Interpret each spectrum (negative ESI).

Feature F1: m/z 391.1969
55.9608,19%; 59.0139,100% (C2H3O2-); 62.0905,19%; 90.0952,18%; 229.2579,20%
Result: Best ion formula, uncertain: C18H31O9-. (p = 0.84) The spectrum may be mixed. Retention 856 s. Energy setting: 30.

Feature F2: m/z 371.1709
59.0140,100% (C2H3O2-); 87.0089,57% (C3H3O3-); 143.0724,37%; 337.2772,45%
Result: Best ion formula, uncertain: C18H27O8-. (p = 0.90) The spectrum may be mixed. Retention 856 s. Energy setting: 30.

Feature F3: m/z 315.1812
59.0138,100% (C2H3O2-); 87.0089,15% (C3H3O3-); 255.2323,12%; 315.1835,17% (precursor)
Result: Best ion formula, uncertain: C16H27O6-. (p = 0.66) The spectrum may be mixed. Retention 856 s. Energy setting: 30.

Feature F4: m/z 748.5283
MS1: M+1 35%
121.0294,17% (C7H5O2-); 301.2181,100% (C20H29O2-); 464.3183,20%; 475.6812,13%
Result: Likely the lipid PE O-38:6 (C43H76NO7P, [M-H]-). (p = 0.90). Retention 856 s. Energy setting: 30.

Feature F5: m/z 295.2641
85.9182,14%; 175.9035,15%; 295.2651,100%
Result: Best ion formula, uncertain: C19H35O2-. This scan alone may not settle the call. The spectrum may be mixed. Retention 857 s. Energy setting: 30.

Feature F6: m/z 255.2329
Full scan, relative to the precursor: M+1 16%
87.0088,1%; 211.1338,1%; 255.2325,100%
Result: Best ion formula, uncertain: C16H31O2-. This scan alone may not settle the call. Retention 857 s. Energy setting: 30.

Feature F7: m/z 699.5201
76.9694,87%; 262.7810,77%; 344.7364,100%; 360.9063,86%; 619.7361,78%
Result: Best ion formula, uncertain: C43H71O7-. This scan alone may not settle the call. Some main peaks are unassigned, so the spectrum may be mixed. The spectrum may be mixed. Retention 857 s. Energy setting: 30.

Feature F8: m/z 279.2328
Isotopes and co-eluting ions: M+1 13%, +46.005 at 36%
59.0138,10% (C2H3O2-); 123.0449,9% (C7H7O2-); 124.8669,8%; 279.2333,100% (precursor)
Result: Best ion formula, uncertain: C18H31O2-. This ion alone may not settle the call. (p = 0.81). Retention 857 s. Energy setting: 30.

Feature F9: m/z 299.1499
53.9237,36%; 59.0139,100% (C2H3O2-); 87.0087,59% (C3H3O3-); 155.8297,37%; 254.8696,36%
256.9531,38%; 299.1498,79% (precursor)
Result: Composition C15H23O6-; not identified further. This scan alone may not settle the call. (p = 0.96) The spectrum may be mixed. Retention 857 s. Energy setting: 30.

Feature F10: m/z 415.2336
53.0574,11%; 59.0138,100% (C2H3O2-); 86.0559,12%; 87.0087,26% (C3H3O3-); 143.0718,19% (C7H11O3-)
415.2343,27% (precursor)
Result: Best ion formula, uncertain: C21H35O8-. (p = 0.63) The spectrum may be mixed. Retention 857 s. Energy setting: 30.

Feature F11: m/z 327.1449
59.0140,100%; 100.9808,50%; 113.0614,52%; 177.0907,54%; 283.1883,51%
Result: Best ion formula, uncertain: C16H23O7-. This scan alone may not settle the call. The spectrum may be mixed. Retention 858 s. Energy setting: 30.

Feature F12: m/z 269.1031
59.0139,100% (C2H3O2-); 72.9930,82% (C2HO3-); 166.0794,85%
Result: Best ion formula, uncertain: C13H17O6-. This scan alone may not settle the call. (p = 0.81) The spectrum may be mixed. Retention 858 s. Energy setting: 30.

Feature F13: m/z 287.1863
59.0138,100% (C2H3O2-); 73.0289,3%; 87.0087,5% (C3H3O3-); 185.9628,5%; 203.9737,7%
227.9730,15%; 228.9808,5%
Result: Best ion formula, uncertain: C15H27O5-. This ion alone may not settle the call. (p = 0.88) The spectrum may be mixed. Retention 858 s. Energy setting: 30.

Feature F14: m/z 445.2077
59.0138,100% (C2H3O2-); 67.9905,23% (C3O2-•); 139.0760,20% (C8H11O2-)
Result: Best ion formula, uncertain: C21H33O10-. This scan alone may not settle the call. (p = 0.81) The spectrum may be mixed. Retention 858 s. Energy setting: 30.

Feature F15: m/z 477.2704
57.0347,20% (C3H5O-); 59.0138,100% (C2H3O2-); 113.0605,18% (C6H9O2-); 244.0121,16%
Result: Best ion formula, uncertain: C23H41O10-. This ion alone may not settle the call. (p = 0.64) The spectrum may be mixed. Retention 858 s. Energy setting: 30.

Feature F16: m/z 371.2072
56.9874,19%; 59.0138,100% (C2H3O2-); 60.0456,19%; 259.7154,17%
Result: Best ion formula, uncertain: C19H31O7-. (p = 0.88) The spectrum may be mixed. Retention 858 s. Energy setting: 30.

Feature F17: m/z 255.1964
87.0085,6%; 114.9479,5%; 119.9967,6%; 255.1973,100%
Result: Best ion formula, uncertain: C15H27O3-. The spectrum may be mixed. Retention 859 s. Energy setting: 30.

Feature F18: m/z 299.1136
59.0139,100% (C2H3O2-); 87.0090,56% (C3H3O3-)
Result: Composition C14H19O7-; not identified further. This scan alone may not settle the call. (p = 0.96) The spectrum may be mixed. Retention 859 s. Energy setting: 30.

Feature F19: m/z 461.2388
57.0347,17% (C3H5O-); 59.0139,100% (C2H3O2-); 130.9480,14%; 461.2370,13% (precursor)
Result: Best ion formula, uncertain: C22H37O10-. This scan alone may not settle the call. (p = 0.88) The spectrum may be mixed. Retention 859 s. Energy setting: 30.

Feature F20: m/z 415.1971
59.0136,100% (C2H3O2-); 74.0726,18%; 87.0086,43% (C3H3O3-); 105.9186,16%; 131.9958,19%
143.0709,28% (C7H11O3-); 200.8292,19%
Result: Best ion formula, uncertain: C20H31O9-. (p = 0.71) The spectrum may be mixed. Retention 859 s. Energy setting: 30.

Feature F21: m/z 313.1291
59.0138,100% (C2H3O2-); 61.0374,19%; 87.0087,26% (C3H3O3-); 91.0226,24%; 139.0755,19% (C8H11O2-)
Result: Best ion formula, uncertain: C15H21O7-. This scan alone may not settle the call. (p = 0.83) The spectrum may be mixed. Retention 859 s. Energy setting: 30.

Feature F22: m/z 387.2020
59.0137,100% (C2H3O2-); 83.9037,17%; 87.0088,19% (C3H3O3-); 143.0713,18% (C7H11O3-); 387.2074,38%
Result: Best ion formula, uncertain: C19H31O8-. (p = 0.57) The spectrum may be mixed. Retention 859 s. Energy setting: 30.

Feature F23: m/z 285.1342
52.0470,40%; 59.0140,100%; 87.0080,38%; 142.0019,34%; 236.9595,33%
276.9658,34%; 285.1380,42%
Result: Composition C14H21O6-; not identified further. This scan alone may not settle the call. The spectrum may be mixed. Retention 859 s. Energy setting: 30.

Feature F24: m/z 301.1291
57.0345,25% (C3H5O-); 59.0139,100% (C2H3O2-); 87.0091,24% (C3H3O3-); 99.0453,27% (C5H7O2-); 301.1304,40% (precursor)
Result: Best ion formula, uncertain: C14H21O7-. (p = 0.62) The spectrum may be mixed. Retention 859 s. Energy setting: 30.

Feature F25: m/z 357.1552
59.0139,100% (C2H3O2-); 87.0092,47% (C3H3O3-); 113.0615,31% (C6H9O2-); 272.2444,29%; 297.2431,31%
Result: Best ion formula, uncertain: C17H25O8-. (p = 0.64) The spectrum may be mixed. Retention 859 s. Energy setting: 30.

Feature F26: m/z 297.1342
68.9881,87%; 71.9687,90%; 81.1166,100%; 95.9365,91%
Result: Best ion formula, uncertain: C15H21O6-. This scan alone may not settle the call. The spectrum may be mixed. Retention 860 s. Energy setting: 30.

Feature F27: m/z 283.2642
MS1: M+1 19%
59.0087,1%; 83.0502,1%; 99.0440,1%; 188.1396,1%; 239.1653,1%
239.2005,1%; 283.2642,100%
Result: Composition C18H35O2-; not identified further. This scan alone may not settle the call. Retention 860 s. Energy setting: 30.

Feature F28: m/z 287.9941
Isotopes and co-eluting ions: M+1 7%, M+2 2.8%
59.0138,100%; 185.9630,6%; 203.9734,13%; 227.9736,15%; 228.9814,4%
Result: Losses from the precursor: C2H4O2 to 227.9736. Tentative formulas, best first: C8H8N3O5P2-, score 0.69; C6H11NO8PS-, score 0.26. Top candidate: [M-H]- of C8H9N3O5P2. Assuming C8H8N3O5P2-: peaks explained: 227.9736 C6H4N3O3P2-, 203.9734 C4H4N3O3P2-, 59.0138 C2H3O2-. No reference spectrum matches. Retention 860 s. Energy setting: 30.

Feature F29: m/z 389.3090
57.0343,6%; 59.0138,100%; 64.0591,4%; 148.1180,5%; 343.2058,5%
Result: Tentative formulas, best first: C22H45O3S-, score 0.27. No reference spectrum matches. The spectrum may be mixed. Retention 860 s. Energy setting: 30.

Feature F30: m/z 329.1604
59.0138,100% (C2H3O2-); 87.0088,38% (C3H3O3-); 143.0718,50% (C7H11O3-); 230.2337,24%; 285.2638,22%
329.1609,82% (precursor)
Result: Best ion formula, uncertain: C16H25O7-. (p = 0.83) The spectrum may be mixed. Retention 860 s. Energy setting: 30.

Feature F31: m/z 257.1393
57.0346,41% (C3H5O-); 80.9610,25%; 87.0090,42% (C3H3O3-); 137.0610,34% (C8H9O2-); 153.0924,29% (C9H13O2-)
171.8688,24%; 198.8957,27%; 203.1959,26%; 213.1163,29%; 257.1406,100% (precursor)
Result: Composition C13H21O5-; not identified further. This scan alone may not settle the call. (p = 0.93) The spectrum may be mixed. Retention 860 s. Energy setting: 30.

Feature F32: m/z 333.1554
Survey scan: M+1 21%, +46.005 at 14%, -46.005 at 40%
57.0343,32% (C3H5O-); 59.0140,100% (C2H3O2-); 113.0604,33% (C6H9O2-); 151.9095,23%
Result: Composition C15H25O8-; not identified further. This scan alone may not settle the call. (p = 0.96). Retention 860 s. Energy setting: 30.

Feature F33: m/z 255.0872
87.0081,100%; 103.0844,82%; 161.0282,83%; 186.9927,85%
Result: Best ion formula, uncertain: C12H15O6-. The spectrum may be mixed. Retention 861 s. Energy setting: 30.

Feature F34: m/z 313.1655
59.0140,100% (C2H3O2-); 68.9752,21%; 87.0086,39% (C3H3O3-); 91.0222,47%; 313.1667,41% (precursor)
Result: Best ion formula, uncertain: C16H25O6-. (p = 0.67) The spectrum may be mixed. Retention 861 s. Energy setting: 30.

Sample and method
Sample origin: Caenorhabditis elegans
MS platform: Thermo Orbitrap ID-X Tribrid
Method: negative mode lipidomics, C18
Genotype: wild type
Medium: NGM plates with OP50, 51 mM NaCl
Material: whole worms (day 1 adults)
Time: day 1 adult
This injection: sample source: C.Elegans tissue
Study: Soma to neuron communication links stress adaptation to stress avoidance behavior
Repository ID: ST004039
